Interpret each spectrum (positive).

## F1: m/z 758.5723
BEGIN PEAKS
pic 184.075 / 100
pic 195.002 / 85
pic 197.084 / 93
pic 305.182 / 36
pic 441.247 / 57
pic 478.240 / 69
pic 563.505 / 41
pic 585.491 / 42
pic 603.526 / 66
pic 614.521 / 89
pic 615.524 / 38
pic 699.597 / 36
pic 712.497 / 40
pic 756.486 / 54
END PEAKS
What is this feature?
Tentative composition C42H81NO8P+. This scan alone may not settle the call. RT 11.7 min.

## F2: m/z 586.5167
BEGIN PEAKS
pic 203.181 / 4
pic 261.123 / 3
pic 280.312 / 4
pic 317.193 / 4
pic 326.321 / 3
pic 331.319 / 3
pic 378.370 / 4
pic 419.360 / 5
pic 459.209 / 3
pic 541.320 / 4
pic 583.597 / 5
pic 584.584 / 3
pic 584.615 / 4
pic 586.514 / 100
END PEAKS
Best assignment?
The ion is C36H69NNaO3+. Another ion of the same compound would help confirm this. RT 12.0 min.

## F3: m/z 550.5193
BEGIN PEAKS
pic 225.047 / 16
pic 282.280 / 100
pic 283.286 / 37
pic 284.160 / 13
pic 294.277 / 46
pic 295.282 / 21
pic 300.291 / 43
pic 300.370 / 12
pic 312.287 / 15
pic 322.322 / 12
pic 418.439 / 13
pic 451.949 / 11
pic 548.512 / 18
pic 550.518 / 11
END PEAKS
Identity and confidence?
The ion is C35H68NO3+. This scan alone may not settle the call. RT 11.7 min.

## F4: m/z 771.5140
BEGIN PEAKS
pic 195.002 / 100 C3H9NaO6P+
pic 195.061 / 8
pic 196.000 / 8
pic 285.010 / 9
pic 318.159 / 9
pic 373.304 / 8
pic 375.267 / 7
pic 451.370 / 7
pic 575.515 / 9
pic 576.506 / 8
pic 577.522 / 20
pic 578.533 / 15
pic 604.549 / 7
pic 633.500 / 23
END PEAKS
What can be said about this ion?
Tentative composition C40H77NaO10P+. RT 11.8 min.

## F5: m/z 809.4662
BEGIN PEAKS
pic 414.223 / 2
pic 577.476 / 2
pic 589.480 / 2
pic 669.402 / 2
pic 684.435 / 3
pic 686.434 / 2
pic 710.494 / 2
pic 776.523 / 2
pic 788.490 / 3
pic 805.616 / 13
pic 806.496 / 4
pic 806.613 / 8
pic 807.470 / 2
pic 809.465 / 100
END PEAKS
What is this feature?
Tentative composition C41H70NaO14+. This scan alone may not settle the call. RT 11.8 min.

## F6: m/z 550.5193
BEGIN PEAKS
pic 282.280 / 100 C18H36NO+
pic 283.278 / 15
pic 294.284 / 16
pic 295.313 / 5
pic 300.290 / 21 C18H38NO2+
pic 312.285 / 3
pic 313.286 / 4
pic 343.244 / 5
pic 393.724 / 3
pic 469.389 / 7
pic 515.280 / 7
pic 547.418 / 3
pic 548.515 / 5
pic 548.848 / 4
END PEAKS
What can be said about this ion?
Tentative composition C35H68NO3+. RT 11.8 min.

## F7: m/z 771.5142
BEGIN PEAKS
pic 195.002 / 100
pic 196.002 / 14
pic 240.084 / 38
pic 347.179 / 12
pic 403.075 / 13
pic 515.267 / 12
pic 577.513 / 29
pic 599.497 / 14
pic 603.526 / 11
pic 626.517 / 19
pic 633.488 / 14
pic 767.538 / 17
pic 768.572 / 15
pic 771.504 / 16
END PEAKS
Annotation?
The ion is C40H77NaO10P+. RT 11.7 min.

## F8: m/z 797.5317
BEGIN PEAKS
pic 195.003 / 100 C3H9NaO6P+
pic 195.999 / 6
pic 235.163 / 5
pic 501.266 / 6
pic 603.538 / 26
pic 604.537 / 25
pic 605.543 / 13
pic 625.513 / 19
pic 626.519 / 13
pic 643.531 / 6 C41H71O5+
pic 734.461 / 14
pic 735.471 / 13
pic 795.562 / 8
pic 797.537 / 17 C42H79NaO10P+ (precursor)
END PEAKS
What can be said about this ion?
Likely formula C42H79O10P ([M+Na]+, ion C42H79NaO10P+). Likely class: Glycerophospholipids. RT 12.0 min.

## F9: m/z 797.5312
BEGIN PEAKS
pic 185.990 / 5
pic 195.004 / 100
pic 196.003 / 5
pic 198.980 / 5
pic 365.216 / 5
pic 603.536 / 41 C39H71O4+
pic 604.544 / 19 C39H72O4+•
pic 606.530 / 6
pic 625.531 / 5
pic 626.506 / 9
pic 734.470 / 20
pic 736.478 / 5
pic 737.501 / 5
pic 797.531 / 15 C42H79NaO10P+ (precursor)
END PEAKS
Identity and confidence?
Likely formula C42H79O10P ([M+Na]+, ion C42H79NaO10P+). Likely class: Glycerophospholipids. RT 12.0 min.

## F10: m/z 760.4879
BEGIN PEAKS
pic 184.076 / 6 C12H10NO+
pic 195.004 / 9
pic 196.077 / 8
pic 197.078 / 14 C8H14NaO4+
pic 226.024 / 6 C7H10NNaO4P+
pic 413.212 / 12 C28H29O3+
pic 441.238 / 8
pic 564.501 / 10
pic 606.492 / 9
pic 607.473 / 8 C40H63O4+
pic 617.552 / 22
pic 618.552 / 10
pic 650.449 / 10 C35H66NNaO6P+
pic 760.489 / 100 C41H72NNaO8P+ (precursor)
END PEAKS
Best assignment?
Tentative composition C41H72NNaO8P+. RT 11.7 min.

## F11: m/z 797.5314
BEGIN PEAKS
pic 195.003 / 100 C3H9NaO6P+
pic 197.009 / 5
pic 502.260 / 5
pic 533.275 / 8
pic 603.531 / 23
pic 604.535 / 8
pic 605.571 / 8
pic 625.501 / 5
pic 734.462 / 10
pic 736.484 / 8
pic 795.459 / 6
pic 795.538 / 9
pic 795.605 / 6
pic 797.535 / 24 C42H79NaO10P+ (precursor)
END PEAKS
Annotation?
Tentative composition C42H79NaO10P+. RT 11.7 min.

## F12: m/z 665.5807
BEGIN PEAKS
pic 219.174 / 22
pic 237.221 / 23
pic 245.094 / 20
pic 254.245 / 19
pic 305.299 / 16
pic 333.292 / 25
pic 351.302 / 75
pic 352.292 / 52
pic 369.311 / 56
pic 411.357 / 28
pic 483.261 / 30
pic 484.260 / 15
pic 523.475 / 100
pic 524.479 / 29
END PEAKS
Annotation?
Tentative composition C40H77N2O5+. This scan alone may not settle the call. RT 12.0 min.

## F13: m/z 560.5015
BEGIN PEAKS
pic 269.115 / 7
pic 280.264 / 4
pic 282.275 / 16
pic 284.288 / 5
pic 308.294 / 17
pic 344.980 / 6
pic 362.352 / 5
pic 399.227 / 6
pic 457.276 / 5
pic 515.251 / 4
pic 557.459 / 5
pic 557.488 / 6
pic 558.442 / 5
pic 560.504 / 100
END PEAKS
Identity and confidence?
The ion is C34H67NNaO3+. Another ion of the same compound would help confirm this. RT 11.9 min.

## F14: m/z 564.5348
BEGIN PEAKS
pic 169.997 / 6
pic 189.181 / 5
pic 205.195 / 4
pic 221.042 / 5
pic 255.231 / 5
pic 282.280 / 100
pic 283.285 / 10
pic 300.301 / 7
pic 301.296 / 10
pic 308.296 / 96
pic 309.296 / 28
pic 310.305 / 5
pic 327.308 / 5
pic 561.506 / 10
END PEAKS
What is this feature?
Likely formula C36H69NO3 ([M+H]+, ion C36H70NO3+). RT 12.0 min.

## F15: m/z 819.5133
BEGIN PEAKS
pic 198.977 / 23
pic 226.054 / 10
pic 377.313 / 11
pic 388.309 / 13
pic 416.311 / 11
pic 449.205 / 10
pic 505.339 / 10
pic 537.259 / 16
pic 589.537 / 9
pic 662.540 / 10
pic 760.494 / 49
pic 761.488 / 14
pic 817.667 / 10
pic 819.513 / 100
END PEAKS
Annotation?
Tentative composition C44H77NaO10P+. RT 11.7 min.

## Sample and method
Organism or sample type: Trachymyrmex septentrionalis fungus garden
Instrument: maXis
Sample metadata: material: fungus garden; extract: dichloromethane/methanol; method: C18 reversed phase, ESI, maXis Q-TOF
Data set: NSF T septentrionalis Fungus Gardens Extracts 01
